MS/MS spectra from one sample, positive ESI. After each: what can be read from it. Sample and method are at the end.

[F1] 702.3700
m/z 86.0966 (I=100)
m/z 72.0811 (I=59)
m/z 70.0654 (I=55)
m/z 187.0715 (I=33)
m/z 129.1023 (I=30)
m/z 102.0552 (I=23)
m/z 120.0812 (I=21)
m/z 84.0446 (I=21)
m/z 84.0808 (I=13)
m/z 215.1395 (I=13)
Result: Fragments with one fitting formula: 129.1023 C6H13N2O+, 120.0812 C8H10N+, 102.0552 C4H8NO2+, 86.0966 C5H12N+, 84.0808 C5H10N+, 84.0446 C4H6NO+, 72.0811 C4H10N+, 70.0654 C4H8N+. Possible markers: 120.0812 (phenylalanine immonium), 86.0966 (leucine or isoleucine immonium), 84.0446 (glutamate or glutamine fragment). Eluted at 168 s.

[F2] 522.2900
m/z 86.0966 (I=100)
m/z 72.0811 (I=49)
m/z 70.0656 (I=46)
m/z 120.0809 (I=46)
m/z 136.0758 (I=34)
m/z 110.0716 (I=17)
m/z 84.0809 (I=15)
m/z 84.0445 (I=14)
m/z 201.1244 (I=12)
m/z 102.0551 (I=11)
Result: Best ion formula, uncertain: C25H40N5O7+. Eluted at 164 s.
Peak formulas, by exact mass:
  m/z 70.0656 C4H8N+
  m/z 72.0811 C4H10N+
  m/z 84.0445 C4H6NO+
  m/z 84.0809 C5H10N+
  m/z 86.0966 C5H12N+
  m/z 102.0551 C4H8NO2+
  m/z 110.0716 C5H8N3+
  m/z 120.0809 C8H10N+
  m/z 136.0758 C8H10NO+
  m/z 201.1244 C9H17N2O3+

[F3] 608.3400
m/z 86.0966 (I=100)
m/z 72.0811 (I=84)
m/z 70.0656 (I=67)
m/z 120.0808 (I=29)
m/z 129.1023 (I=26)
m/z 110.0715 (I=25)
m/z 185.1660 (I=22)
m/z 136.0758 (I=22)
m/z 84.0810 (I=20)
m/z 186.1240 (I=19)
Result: Fragments with one fitting formula: 136.0758 C8H10NO+, 129.1023 C6H13N2O+, 120.0808 C8H10N+, 110.0715 C5H8N3+, 86.0966 C5H12N+, 84.0810 C5H10N+, 72.0811 C4H10N+, 70.0656 C4H8N+. Possible markers: 136.0758 (tyrosine immonium), 120.0808 (phenylalanine immonium), 110.0715 (histidine immonium). Eluted at 163 s.

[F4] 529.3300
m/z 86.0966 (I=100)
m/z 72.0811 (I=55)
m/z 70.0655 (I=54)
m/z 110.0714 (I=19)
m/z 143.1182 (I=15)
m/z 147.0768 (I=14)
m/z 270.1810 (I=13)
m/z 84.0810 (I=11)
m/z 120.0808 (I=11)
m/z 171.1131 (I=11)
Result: Fragments with one fitting formula: 171.1131 C8H15N2O2+, 147.0768 C5H11N2O3+, 143.1182 C7H15N2O+, 120.0808 C8H10N+, 110.0714 C5H8N3+, 86.0966 C5H12N+, 84.0810 C5H10N+, 72.0811 C4H10N+, 70.0655 C4H8N+. Possible markers: 110.0714 (histidine immonium), 86.0966 (leucine or isoleucine immonium), 70.0655 (proline immonium). Eluted at 164 s.

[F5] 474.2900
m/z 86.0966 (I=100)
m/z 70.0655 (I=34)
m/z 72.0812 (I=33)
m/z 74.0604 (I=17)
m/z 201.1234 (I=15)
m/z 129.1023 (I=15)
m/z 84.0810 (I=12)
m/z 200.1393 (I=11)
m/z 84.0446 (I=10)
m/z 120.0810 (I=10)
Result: Likely formula C21H39N5O7 ([M+H]+, ion C21H40N5O7+). Eluted at 163 s.
Candidates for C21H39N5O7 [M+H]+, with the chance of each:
  CC(C)CC(N)C(=O)NC(CC(=O)O)C(=O)NC(CCCCN)C(=O)NC(C(=O)O)C(C)C (in silico) 0.05
  CC(C)CC(N)C(=O)NC(CC(=O)O)C(=O)NC(C(=O)NC(CCCCN)C(=O)O)C(C)C (in silico) 0.05
  something else 0.90
Peak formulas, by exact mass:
  m/z 70.0655 C4H8N+
  m/z 72.0812 C4H10N+
  m/z 74.0604 C3H8NO+
  m/z 84.0446 C4H6NO+
  m/z 84.0810 C5H10N+
  m/z 86.0966 C5H12N+
  m/z 120.0810 C8H10N+
  m/z 129.1023 C6H13N2O+
  m/z 200.1393 C9H18N3O2+
  m/z 201.1234 C9H17N2O3+

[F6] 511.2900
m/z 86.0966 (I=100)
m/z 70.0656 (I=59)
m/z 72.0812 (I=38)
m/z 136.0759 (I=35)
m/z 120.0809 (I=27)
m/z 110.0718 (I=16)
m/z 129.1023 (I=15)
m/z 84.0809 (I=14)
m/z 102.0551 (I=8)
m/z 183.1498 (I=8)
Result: Best ion formula, uncertain: C26H40N4NaO5+. Eluted at 171 s.
Peak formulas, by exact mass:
  m/z 70.0656 C4H8N+
  m/z 72.0812 C4H10N+
  m/z 84.0809 C5H10N+
  m/z 86.0966 C5H12N+
  m/z 102.0551 C4H8NO2+
  m/z 110.0718 C5H8N3+
  m/z 120.0809 C8H10N+
  m/z 129.1023 C6H13N2O+
  m/z 136.0759 C8H10NO+
  m/z 183.1498 C10H19N2O+

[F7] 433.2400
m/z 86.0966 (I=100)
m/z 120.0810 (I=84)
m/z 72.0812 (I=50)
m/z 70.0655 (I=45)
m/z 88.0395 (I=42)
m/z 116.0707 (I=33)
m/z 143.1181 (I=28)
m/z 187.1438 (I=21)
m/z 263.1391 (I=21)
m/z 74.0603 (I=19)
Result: Tentative formulas, best first: C17H33N6O7+ (score 0.21, explains 97%). Fragments with one fitting formula: 143.1181 C7H15N2O+, 120.0810 C8H10N+, 116.0707 C5H10NO2+, 88.0395 C3H6NO2+, 86.0966 C5H12N+, 74.0603 C3H8NO+, 72.0812 C4H10N+, 70.0655 C4H8N+. Possible markers: 120.0810 (phenylalanine immonium), 86.0966 (leucine or isoleucine immonium), 70.0655 (proline immonium). Eluted at 169 s.

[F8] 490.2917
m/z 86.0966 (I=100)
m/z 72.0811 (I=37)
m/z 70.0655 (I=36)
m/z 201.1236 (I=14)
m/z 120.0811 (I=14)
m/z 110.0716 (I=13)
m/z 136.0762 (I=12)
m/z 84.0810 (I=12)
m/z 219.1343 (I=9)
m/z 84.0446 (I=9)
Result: Best ion formula, uncertain: C26H40N3O6+. Another ion of the same compound would help confirm this. Eluted at 172 s.
Peak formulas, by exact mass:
  m/z 70.0655 C4H8N+
  m/z 72.0811 C4H10N+
  m/z 84.0446 C4H6NO+
  m/z 84.0810 C5H10N+
  m/z 86.0966 C5H12N+
  m/z 110.0716 C5H8N3+
  m/z 120.0811 C8H10N+
  m/z 136.0762 C8H10NO+
  m/z 201.1236 C9H17N2O3+
  m/z 219.1343 C9H19N2O4+

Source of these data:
Species: Mus musculus
Mass spectrometer: Q Exactive
Extract: methanol-water (1:1)
Method: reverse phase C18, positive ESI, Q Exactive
Data set: ABX 3D Mouse Plates 1-16
Tags: 3DMouse
